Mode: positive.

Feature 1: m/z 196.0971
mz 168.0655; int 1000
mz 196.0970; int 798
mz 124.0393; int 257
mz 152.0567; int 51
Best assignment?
C10H14NO3+; most likely C10H14NO3 as [M]+. No structure assigned. Confidence 0.84. Eluted at 0.4 min.
Ranked candidates for C10H14NO3 [M]+: CCOC(=O)c1ccc[n+](CCO)c1 (in silico) (17%) | CCOC(=O)c1cc[n+](CCO)cc1 (in silico) (4%) | something else (79%)
Annotated peaks: 196.0970 C10H14NO3+ precursor | 168.0655 C8H10NO3+ (C2H4 lost) | 124.0393 C6H6NO2+ (C4H8O lost)

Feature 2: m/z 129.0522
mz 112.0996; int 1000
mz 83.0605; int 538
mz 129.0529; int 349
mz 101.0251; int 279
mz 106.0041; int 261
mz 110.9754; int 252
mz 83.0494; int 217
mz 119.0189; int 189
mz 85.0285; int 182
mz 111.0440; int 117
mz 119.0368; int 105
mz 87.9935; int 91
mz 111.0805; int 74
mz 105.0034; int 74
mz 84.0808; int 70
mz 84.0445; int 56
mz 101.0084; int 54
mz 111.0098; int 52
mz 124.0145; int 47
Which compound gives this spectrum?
Small ions: 85.0285 C4H5O2+, 84.0445 C4H6NO+, 83.0605 C4H7N2+. No formula scored well. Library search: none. Eluted at 0.3 min.

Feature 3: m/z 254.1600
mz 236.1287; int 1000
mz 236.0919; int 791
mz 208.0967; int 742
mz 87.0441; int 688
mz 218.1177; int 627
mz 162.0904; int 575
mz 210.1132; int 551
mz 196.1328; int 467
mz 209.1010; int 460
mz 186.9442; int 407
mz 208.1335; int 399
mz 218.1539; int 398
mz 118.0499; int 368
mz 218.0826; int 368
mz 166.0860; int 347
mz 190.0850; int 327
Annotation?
Ion formula probably C10H24NO6+. Another ion of the same compound would help confirm this. Eluted at 0.5 min.

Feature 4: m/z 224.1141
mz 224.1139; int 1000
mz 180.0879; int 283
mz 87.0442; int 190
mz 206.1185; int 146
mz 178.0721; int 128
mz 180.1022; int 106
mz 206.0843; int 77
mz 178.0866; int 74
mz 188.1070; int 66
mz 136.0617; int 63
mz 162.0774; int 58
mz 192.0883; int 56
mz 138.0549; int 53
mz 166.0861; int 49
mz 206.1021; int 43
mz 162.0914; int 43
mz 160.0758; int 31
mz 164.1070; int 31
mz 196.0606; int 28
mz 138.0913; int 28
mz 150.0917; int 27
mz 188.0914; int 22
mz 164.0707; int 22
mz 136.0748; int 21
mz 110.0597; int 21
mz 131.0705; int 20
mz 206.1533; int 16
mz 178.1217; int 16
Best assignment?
Ion formula probably C9H14N5O2+. This scan alone may not settle the call. Confidence 0.73. Eluted at 0.4 min.
Annotated peaks: 224.1139 C9H14N5O2+ precursor | 192.0883 C8H10N5O+ (CH4O lost) | 180.0879 C7H10N5O+ (C2H4O lost) | 178.0721 C7H8N5O+ (C2H6O lost) | 162.0774 C7H8N5+ (C2H6O2 lost) | 138.0549 C7H8NO2+ (C2H6N4 lost) | 136.0617 C5H6N5+ (C4H8O2 lost) | 110.0597 C6H8NO+ | 87.0442 C4H7O2+

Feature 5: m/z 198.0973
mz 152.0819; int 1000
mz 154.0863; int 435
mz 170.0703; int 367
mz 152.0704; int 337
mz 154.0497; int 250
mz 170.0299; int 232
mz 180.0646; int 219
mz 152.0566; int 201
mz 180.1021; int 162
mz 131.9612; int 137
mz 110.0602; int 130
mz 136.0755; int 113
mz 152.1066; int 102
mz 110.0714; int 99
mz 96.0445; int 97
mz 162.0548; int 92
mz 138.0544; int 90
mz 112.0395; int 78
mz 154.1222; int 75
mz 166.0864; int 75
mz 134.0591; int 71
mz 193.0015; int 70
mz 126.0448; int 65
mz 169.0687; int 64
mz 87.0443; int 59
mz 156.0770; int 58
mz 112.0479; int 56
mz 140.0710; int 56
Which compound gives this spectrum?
Small ions: 156.0770 C6H10N3O2+, 152.0819 C7H10N3O+, 110.0714 C5H8N3+. No formula scored well. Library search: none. Eluted at 0.4 min.

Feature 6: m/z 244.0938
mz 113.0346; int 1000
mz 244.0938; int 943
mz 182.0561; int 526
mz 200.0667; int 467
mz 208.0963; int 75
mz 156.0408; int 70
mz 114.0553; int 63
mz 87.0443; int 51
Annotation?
Ion formula probably C9H14N3O5+. This scan alone may not settle the call. Confidence 0.67. Eluted at 0.4 min.
Annotated peaks: 244.0938 C9H14N3O5+ precursor | 200.0667 C7H10N3O4+ (C2H4O lost) | 182.0561 C7H8N3O3+ (C2H6O2 lost) | 156.0408 C5H6N3O3+ (C4H8O2 lost) | 114.0553 C5H8NO2+ | 113.0346 C4H5N2O2+ | 87.0443 C4H7O2+

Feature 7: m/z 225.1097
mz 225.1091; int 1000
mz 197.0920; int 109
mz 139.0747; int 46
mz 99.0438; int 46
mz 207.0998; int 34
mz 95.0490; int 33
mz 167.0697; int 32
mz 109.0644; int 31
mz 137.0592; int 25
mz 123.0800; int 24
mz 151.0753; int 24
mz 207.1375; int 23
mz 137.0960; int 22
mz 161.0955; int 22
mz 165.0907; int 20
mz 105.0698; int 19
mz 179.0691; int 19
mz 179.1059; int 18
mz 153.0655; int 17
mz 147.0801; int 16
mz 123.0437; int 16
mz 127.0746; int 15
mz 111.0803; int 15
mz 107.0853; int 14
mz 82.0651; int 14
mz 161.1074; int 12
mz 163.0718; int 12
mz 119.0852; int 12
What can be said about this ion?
C10H18NaO4+; most likely C10H18O4 as [M+Na]+. No structure assigned. This scan alone may not settle the call. Confidence 0.72. Eluted at 0.6 min.
Annotated peaks: 225.1091 C10H18NaO4+ precursor | 207.0998 C10H16NaO3+ (H2O lost) | 165.0907 C10H13O2+ (H5NaO2 lost) | 151.0753 C9H11O2+ (CH7NaO2 lost) | 147.0801 C10H11O+ (H7NaO3 lost) | 139.0747 C8H11O2+ (C2H7NaO2 lost) | 137.0960 C9H13O+ (CH5NaO3 lost) | 137.0592 C8H9O2+ (C2H9NaO2 lost) | 127.0746 C7H11O2+ (C3H7NaO2 lost) | 123.0437 C7H7O2+ | 119.0852 C9H11+ | 111.0803 C7H11O+ | 109.0644 C7H9O+ | 107.0853 C8H11+ | 105.0698 C8H9+ | 99.0438 C5H7O2+ | 95.0490 C6H7O+

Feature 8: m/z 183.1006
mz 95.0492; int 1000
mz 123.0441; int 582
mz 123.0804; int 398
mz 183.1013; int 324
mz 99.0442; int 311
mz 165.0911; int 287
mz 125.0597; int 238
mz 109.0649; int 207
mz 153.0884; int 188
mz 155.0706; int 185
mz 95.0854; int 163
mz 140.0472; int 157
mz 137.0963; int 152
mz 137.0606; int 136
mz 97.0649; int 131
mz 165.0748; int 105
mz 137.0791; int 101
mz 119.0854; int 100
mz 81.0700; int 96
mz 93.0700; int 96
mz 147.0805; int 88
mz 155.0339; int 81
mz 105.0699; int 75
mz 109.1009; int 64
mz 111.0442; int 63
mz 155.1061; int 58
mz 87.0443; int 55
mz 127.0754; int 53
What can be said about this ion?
Mass differences fit H2O to 165.0911. Small ions: 155.0706 C8H11O3+, 137.0963 C9H13O+, 127.0754 C7H11O2+, 125.0597 C7H9O2+, 123.0441 C7H7O2+, 119.0854 C9H11+, 111.0442 C6H7O2+, 109.1009 C8H13+, 109.0649 C7H9O+, 105.0699 C8H9+, 99.0442 C5H7O2+, 97.0649 C6H9O+, 95.0854 C7H11+, 95.0492 C6H7O+, 93.0700 C7H9+, 87.0443 C4H7O2+, 81.0700 C6H9+. No formula scored well. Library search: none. Eluted at 0.5 min.

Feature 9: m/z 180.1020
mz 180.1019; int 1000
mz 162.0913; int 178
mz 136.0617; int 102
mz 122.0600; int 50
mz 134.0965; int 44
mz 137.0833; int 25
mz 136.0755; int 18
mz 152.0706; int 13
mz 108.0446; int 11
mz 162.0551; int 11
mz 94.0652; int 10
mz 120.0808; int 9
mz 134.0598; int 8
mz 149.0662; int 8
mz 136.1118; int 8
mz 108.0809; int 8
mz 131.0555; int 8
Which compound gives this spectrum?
C10H14NO2+; most likely C10H13NO2 as [M+H]+. No structure assigned. Confidence 0.76. Eluted at 0.5 min.
Ranked candidates for C10H13NO2 [M+H]+: Maltoxazine, O=C1CCC2=C1N1CCCC1OC2 (6%) | CC(O)=C1CC(=O)C2=C1CCCN2 (4%) | something else (90%)
Annotated peaks: 180.1019 C10H14NO2+ precursor | 162.0913 C10H12NO+ (H2O lost) | 152.0706 C8H10NO2+ (C2H4 lost) | 137.0833 C8H11NO+• | 136.1118 C9H14N+ (CO2 lost) | 136.0755 C8H10NO+ (C2H4O lost) | 134.0965 C9H12N+ (CH2O2 lost) | 134.0598 C8H8NO+ (C2H6O lost) | 122.0600 C7H8NO+ (C3H6O lost) | 120.0808 C8H10N+ (C2H4O2 lost) | 108.0809 C7H10N+ (C3H4O2 lost) | 108.0446 C6H6NO+ (C4H8O lost) | 94.0652 C6H8N+ (C4H6O2 lost)

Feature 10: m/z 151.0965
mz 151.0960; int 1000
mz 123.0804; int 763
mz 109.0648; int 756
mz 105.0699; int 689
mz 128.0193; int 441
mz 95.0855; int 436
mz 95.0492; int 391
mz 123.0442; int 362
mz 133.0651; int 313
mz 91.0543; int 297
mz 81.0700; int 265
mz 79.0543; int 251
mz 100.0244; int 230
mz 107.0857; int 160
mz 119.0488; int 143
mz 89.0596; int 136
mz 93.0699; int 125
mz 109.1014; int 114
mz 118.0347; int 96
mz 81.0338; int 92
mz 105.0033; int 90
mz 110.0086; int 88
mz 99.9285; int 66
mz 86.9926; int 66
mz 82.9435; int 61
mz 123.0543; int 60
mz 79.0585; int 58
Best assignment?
Ion formula probably C6H15O4+. Eluted at 0.5 min.

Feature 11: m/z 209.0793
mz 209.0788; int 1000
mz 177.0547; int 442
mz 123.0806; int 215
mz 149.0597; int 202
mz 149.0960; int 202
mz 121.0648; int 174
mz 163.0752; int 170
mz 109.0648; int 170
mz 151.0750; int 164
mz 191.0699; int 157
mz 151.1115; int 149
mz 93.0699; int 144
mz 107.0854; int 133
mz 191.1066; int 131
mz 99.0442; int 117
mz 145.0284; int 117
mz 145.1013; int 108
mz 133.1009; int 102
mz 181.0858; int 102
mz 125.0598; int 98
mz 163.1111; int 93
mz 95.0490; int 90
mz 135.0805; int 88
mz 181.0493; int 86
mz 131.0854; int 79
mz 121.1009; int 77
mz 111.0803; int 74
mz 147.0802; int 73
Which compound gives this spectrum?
C9H14NaO4+; most likely C9H14O4 as [M+Na]+. No structure assigned. Another ion of the same compound would help confirm this. Confidence 0.77. Eluted at 0.7 min.
Annotated peaks: 209.0788 C9H14NaO4+ precursor | 151.0750 C9H11O2+ (H3NaO2 lost) | 149.0597 C9H9O2+ (H5NaO2 lost) | 135.0805 C9H11O+ (H3NaO3 lost) | 125.0598 C7H9O2+ (C2H5NaO2 lost) | 121.0648 C8H9O+ (CH5NaO3 lost) | 111.0803 C7H11O+ (C2H3NaO3 lost) | 109.0648 C7H9O+ | 107.0854 C8H11+ | 99.0442 C5H7O2+ | 95.0490 C6H7O+ | 93.0699 C7H9+

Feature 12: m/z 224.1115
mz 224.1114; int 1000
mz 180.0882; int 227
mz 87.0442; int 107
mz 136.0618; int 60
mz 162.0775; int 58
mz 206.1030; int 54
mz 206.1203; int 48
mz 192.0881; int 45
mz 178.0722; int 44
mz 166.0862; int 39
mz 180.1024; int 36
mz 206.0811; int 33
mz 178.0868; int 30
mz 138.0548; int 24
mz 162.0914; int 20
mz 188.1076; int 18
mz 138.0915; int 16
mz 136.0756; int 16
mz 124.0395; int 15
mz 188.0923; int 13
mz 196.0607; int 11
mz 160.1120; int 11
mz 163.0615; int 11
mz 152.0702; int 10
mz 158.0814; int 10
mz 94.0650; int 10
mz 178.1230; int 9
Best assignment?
Small ions: 138.0915 C8H12NO+, 136.0756 C8H10NO+, 87.0442 C4H7O2+. No formula scored well. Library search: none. Eluted at 0.4 min.

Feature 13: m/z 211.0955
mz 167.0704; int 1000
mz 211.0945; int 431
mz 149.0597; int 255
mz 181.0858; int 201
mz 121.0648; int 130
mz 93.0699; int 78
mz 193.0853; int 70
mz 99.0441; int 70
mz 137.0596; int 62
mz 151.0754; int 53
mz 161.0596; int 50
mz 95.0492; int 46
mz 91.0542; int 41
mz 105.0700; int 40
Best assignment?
Mass differences fit CH2O to 181.0858. Small ions: 121.0648 C8H9O+, 99.0441 C5H7O2+, 93.0699 C7H9+. No formula scored well. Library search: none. Eluted at 0.7 min.

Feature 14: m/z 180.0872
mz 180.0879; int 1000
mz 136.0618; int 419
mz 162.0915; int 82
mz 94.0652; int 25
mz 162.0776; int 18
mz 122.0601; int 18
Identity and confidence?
Ion formula probably C7H10N5O+. Confidence 0.61. Eluted at 0.4 min.
Ranked candidates for C7H9N5O [M+H]+: 2-(6-aminopurin-9-yl)ethanol, Nc1ncnc2c1ncn2CCO (29%) | 2-(6-imino-7H-purin-1-yl)ethanol, N=c1c2[nH]cnc2ncn1CCO (11%) | something else (60%)
Annotated peaks: 180.0879 C7H10N5O+ precursor | 162.0776 C7H8N5+ (H2O lost) | 136.0618 C5H6N5+ (C2H4O lost)

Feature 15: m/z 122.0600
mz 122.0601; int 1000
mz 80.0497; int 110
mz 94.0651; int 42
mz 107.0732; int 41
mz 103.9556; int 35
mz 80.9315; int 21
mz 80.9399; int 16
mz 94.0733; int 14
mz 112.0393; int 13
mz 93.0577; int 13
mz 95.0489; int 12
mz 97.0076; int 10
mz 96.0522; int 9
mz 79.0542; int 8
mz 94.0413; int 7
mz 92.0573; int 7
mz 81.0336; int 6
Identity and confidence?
C7H8NO+; most likely C7H7NO as [M+H]+. No structure assigned. Confidence 0.88. Eluted at 0.6 min.
Ranked candidates for C7H7NO [M+H]+: 2-Acetylpyridine, CC(=O)c1ccccn1 (19%) | 3-acetylpyridine, CC(=O)c1cccnc1 (8%) | 4-Acetylpyridine, CC(=O)c1ccncc1 (7%) | 3,3a-dihydro-1H-cyclopenta[b]pyrrol-2-one, O=C1CC2C=CC=C2N1 (4%) | something else (62%)
Annotated peaks: 122.0601 C7H8NO+ precursor | 95.0489 C6H7O+ (HCN lost) | 94.0651 C6H8N+ (CO lost) | 93.0577 C6H7N+• | 81.0336 C5H5O+ (C2H3N lost) | 80.0497 C5H6N+ (C2H2O lost) | 79.0542 C6H7+ (HNCO lost)

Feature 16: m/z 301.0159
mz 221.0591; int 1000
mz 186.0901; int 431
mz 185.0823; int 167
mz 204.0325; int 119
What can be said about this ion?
Mass differences fit SO3 to 221.0591. Candidate ion formulas, none certain: C10H10ClN4O3S+ (96% of fragment height). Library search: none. Eluted at 0.6 min.

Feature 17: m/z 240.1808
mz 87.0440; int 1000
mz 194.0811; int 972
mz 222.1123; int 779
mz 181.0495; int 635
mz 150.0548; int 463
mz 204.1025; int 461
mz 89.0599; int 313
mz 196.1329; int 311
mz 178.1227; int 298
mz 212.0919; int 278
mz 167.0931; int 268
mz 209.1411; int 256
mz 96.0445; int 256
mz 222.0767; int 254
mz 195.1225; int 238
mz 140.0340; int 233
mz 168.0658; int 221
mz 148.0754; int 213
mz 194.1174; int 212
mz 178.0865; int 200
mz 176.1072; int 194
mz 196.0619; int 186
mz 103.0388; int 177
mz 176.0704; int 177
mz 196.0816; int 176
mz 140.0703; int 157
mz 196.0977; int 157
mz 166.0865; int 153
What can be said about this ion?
Composition C10H26NO5+; not identified further. This scan alone may not settle the call. Eluted at 0.5 min.

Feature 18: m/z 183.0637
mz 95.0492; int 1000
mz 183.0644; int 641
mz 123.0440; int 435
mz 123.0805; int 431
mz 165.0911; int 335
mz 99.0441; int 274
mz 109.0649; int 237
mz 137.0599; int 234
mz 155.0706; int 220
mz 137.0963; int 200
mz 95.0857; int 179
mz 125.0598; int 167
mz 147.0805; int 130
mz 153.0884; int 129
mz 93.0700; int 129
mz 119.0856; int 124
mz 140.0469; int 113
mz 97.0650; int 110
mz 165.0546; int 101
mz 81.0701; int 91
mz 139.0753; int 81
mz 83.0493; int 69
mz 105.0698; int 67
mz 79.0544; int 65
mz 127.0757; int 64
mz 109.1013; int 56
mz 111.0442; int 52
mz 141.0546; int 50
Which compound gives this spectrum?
Small ions: 155.0706 C8H11O3+, 127.0757 C7H11O2+, 125.0598 C7H9O2+, 123.0440 C7H7O2+, 111.0442 C6H7O2+, 109.0649 C7H9O+, 105.0698 C8H9+, 99.0441 C5H7O2+, 97.0650 C6H9O+, 95.0857 C7H11+, 95.0492 C6H7O+, 93.0700 C7H9+, 83.0493 C5H7O+, 81.0701 C6H9+, 79.0544 C6H7+. No formula scored well. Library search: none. Eluted at 0.6 min.

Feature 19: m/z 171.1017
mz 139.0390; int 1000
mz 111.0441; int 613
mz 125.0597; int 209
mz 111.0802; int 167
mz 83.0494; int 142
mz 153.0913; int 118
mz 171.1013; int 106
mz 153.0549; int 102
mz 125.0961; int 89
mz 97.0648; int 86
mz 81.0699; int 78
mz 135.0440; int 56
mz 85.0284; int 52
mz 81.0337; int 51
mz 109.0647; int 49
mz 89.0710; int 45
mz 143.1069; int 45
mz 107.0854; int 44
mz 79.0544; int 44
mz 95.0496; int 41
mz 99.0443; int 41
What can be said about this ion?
C9H15O3+; most likely C9H14O3 as [M+H]+. No structure assigned. Confidence 0.81. Eluted at 0.6 min.
Annotated peaks: 171.1013 C9H15O3+ precursor | 153.0913 C9H13O2+ (H2O lost) | 143.1069 C8H15O2+ (CO lost) | 125.0961 C8H13O+ (CH2O2 lost) | 125.0597 C7H9O2+ (C2H6O lost) | 111.0802 C7H11O+ (C2H4O2 lost) | 111.0441 C6H7O2+ (C3H8O lost) | 109.0647 C7H9O+ (C2H6O2 lost) | 107.0854 C8H11+ (CH2O2 + H2O lost) | 99.0443 C5H7O2+ (C4H8O lost) | 97.0648 C6H9O+ (C3H6O2 lost) | 95.0496 C6H7O+ (C3H8O2 lost) | 85.0284 C4H5O2+ (C5H10O lost) | 83.0494 C5H7O+ (C4H8O2 lost) | 81.0699 C6H9+ (C3H6O3 lost) | 81.0337 C5H5O+ (C4H10O2 lost) | 79.0544 C6H7+ (C3H8O3 lost)

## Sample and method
Source given for the study: Homo sapiens
Acquired on: Q Exactive
Preparation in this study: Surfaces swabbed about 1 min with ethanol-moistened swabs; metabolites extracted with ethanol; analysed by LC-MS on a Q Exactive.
Extract: ethanol
Material: surface swab
Setting: house
Project: Homechem LCMS data
